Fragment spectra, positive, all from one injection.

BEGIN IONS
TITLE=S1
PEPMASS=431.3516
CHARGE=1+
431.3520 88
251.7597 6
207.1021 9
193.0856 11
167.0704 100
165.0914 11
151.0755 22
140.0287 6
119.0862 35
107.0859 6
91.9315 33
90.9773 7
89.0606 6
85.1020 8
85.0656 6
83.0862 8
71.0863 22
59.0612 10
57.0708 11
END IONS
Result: Best ion formula, uncertain: C28H47O3+. Elutes at 608 s.
Peak formulas, by exact mass: 57.0708 = C4H9+; 71.0863 = C5H11+; 83.0862 = C6H11+; 85.0656 = C5H9O+; 85.1020 = C6H13+; 107.0859 = C8H11+; 119.0862 = C9H11+; 151.0755 = C9H11O2+; 165.0914 = C10H13O2+; 167.0704 = C9H11O3+; 193.0856 = C11H13O3+; 207.1021 = C12H15O3+; 431.3520 = precursor
Ranked candidates for C28H46O3 [M+H]+: CC(=CCC1=C(O)C(C)=C(C)C(=O)C1=O)CCCC(C)CCCC(C)CCCC(C)C: 0.14; CC1=C(C)C2=C(CCC(C)(CCCC(C)CCCC(C)CCCC(C)C)O2)C(=O)C1=O: 0.13; not listed: 0.73

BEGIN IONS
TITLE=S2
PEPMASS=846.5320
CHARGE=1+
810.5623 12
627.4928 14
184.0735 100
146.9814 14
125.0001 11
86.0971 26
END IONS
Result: Best ion formula, uncertain: C45H78NNaO10P+. This ion alone may not settle the call. Elutes at 613 s.
Peak formulas, by exact mass: 86.0971 = C5H12N+; 146.9814 = C2H5NaO4P+

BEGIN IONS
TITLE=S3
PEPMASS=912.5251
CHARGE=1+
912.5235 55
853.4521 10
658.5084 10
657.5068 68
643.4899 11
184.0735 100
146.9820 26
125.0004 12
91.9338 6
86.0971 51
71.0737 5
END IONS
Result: Precursor loses C3H9N to 853.4521. Small ions: 86.0971 C5H12N+. No confident formula. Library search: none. Elutes at 614 s.

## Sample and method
Sample origin: Homo sapiens
Acquired on: Q-Exactive
Preparation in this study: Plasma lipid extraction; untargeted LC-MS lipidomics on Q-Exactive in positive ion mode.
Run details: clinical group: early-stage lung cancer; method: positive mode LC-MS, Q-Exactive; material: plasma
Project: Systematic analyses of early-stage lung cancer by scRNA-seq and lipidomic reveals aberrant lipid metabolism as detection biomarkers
